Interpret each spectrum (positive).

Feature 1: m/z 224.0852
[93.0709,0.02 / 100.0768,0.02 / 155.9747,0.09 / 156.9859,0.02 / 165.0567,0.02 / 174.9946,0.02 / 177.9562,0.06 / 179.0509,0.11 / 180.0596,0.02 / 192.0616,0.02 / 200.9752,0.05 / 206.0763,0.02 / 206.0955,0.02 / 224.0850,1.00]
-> Precursor loses H2O to 206.0763. Small ions: 93.0709 C7H9+. RT 1.5 min.

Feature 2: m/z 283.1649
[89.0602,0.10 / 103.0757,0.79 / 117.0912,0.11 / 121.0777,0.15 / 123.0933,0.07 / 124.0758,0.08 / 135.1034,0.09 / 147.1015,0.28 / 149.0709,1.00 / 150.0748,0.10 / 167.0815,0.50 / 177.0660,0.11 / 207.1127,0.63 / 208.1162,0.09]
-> Best ion formula, uncertain: C14H23N2O4+. Likely class: Benzene and substituted derivatives. RT 2.3 min.

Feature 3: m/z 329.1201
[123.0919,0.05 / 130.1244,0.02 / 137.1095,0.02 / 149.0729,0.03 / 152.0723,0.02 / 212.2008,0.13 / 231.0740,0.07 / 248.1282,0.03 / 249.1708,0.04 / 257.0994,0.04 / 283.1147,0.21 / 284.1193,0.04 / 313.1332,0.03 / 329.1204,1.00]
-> Precursor loses CH2O2 to 283.1147. Small ions: 137.1095 C8H13N2+. RT 2.8 min.

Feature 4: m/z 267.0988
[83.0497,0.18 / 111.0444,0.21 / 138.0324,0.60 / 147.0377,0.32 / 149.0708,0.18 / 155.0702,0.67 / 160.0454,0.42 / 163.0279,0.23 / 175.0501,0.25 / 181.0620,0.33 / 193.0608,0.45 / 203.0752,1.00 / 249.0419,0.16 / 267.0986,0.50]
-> No annotation. RT 3.4 min.

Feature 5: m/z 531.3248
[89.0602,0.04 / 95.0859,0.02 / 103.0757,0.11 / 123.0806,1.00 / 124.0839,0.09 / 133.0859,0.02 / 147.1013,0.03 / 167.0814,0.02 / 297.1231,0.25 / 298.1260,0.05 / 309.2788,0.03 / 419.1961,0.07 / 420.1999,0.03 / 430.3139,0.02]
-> Tentative formulas, best first: C30H47N2O4S+, score 0.13. RT 8.1 min.

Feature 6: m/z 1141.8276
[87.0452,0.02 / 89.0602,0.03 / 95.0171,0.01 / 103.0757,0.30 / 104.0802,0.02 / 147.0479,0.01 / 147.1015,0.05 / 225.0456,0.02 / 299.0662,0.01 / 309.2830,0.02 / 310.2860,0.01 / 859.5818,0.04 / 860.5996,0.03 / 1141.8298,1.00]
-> Small ions: 89.0602 C4H9O2+, 87.0452 C4H7O2+. RT 10.6 min.

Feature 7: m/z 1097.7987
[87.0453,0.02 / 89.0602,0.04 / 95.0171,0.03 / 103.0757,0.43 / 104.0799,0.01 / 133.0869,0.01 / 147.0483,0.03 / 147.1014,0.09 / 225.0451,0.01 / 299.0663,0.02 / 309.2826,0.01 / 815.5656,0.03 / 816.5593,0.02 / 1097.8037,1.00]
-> Small ions: 89.0602 C4H9O2+, 87.0453 C4H7O2+. RT 10.7 min.

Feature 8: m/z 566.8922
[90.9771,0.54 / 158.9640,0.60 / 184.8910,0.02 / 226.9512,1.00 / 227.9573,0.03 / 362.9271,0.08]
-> Likely inorganic or metal-containing ion. RT 10.8 min.

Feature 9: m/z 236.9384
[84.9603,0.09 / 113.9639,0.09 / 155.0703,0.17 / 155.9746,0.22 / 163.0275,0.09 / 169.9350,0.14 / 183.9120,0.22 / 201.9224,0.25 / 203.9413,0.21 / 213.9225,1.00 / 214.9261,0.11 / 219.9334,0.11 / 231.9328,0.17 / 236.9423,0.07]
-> Likely inorganic or metal-containing ion. RT 11.2 min.

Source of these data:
Organism: Homo sapiens
Acquired on: Q Exactive
Study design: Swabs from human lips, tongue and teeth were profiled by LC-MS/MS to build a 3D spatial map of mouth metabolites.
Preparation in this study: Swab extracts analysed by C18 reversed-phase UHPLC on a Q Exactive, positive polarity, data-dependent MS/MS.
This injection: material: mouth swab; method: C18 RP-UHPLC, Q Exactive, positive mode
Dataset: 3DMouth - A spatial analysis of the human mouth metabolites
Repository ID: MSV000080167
